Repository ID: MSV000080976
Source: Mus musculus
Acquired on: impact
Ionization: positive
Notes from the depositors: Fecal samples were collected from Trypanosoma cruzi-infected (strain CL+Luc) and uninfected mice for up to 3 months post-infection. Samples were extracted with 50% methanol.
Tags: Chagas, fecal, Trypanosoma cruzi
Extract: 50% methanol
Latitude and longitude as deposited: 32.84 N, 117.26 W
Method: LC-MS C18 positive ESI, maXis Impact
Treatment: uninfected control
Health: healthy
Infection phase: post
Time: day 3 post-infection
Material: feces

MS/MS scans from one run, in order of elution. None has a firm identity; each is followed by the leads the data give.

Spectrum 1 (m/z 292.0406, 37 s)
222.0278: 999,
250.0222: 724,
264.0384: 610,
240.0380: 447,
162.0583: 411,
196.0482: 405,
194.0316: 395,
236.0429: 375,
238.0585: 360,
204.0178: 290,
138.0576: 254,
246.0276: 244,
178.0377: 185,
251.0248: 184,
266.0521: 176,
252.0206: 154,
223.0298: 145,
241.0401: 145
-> Reads as metal adduct ion. Estimated probability 0.74.

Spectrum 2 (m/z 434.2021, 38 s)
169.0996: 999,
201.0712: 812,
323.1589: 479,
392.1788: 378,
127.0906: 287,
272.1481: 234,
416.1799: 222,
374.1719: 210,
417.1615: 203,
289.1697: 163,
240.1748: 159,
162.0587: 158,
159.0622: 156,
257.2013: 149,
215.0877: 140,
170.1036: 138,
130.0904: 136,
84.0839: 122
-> Precursor loses C6H10O5 to 272.1481. Formula: undetermined. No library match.

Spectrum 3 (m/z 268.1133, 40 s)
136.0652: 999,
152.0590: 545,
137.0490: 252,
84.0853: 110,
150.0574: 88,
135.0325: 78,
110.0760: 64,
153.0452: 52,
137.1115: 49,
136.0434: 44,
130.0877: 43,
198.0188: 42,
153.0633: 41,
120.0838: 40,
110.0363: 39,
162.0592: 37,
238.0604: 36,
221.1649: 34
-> Ranked ion formulas (unconfirmed): C12H18N3O2S+ (score 0.18, explains 67%). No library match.

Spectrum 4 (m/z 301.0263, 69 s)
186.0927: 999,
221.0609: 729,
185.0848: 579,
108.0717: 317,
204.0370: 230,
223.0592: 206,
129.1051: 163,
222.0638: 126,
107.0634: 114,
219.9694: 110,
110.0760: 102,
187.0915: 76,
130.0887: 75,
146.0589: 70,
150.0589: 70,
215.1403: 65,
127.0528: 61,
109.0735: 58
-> Precursor loses HPO3 to 221.0609. Formula: undetermined. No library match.

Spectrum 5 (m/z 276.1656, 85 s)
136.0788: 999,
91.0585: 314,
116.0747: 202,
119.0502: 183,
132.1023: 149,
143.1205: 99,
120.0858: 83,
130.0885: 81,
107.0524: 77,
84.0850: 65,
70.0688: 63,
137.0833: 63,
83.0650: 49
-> Low-mass fragments fit 130.0885 C6H12NO2+. Ranked ion formulas (unconfirmed): C13H26NO3S+ (score 0.43, explains 70%). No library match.

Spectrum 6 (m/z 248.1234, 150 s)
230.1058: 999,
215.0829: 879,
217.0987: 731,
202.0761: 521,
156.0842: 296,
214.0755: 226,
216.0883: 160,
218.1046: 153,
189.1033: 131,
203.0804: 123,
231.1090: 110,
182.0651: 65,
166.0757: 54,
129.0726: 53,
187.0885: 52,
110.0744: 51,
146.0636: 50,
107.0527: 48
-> Reads as metal adduct ion. Estimated probability 0.51.

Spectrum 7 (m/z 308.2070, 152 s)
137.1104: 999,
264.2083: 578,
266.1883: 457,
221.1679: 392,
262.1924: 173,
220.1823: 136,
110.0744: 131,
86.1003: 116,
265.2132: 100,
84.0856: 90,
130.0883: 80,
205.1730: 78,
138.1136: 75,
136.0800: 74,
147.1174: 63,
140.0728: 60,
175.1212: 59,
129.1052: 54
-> Low-mass fragments fit 130.0883 C6H12NO2+. Formula: undetermined. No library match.

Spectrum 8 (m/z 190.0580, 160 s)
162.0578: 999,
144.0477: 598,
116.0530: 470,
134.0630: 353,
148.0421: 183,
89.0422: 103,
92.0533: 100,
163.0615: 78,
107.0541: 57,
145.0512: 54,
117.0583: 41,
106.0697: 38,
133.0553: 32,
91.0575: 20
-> Likely aluminium adduct ion: AlC10H11O2+. Estimated probability 0.58.
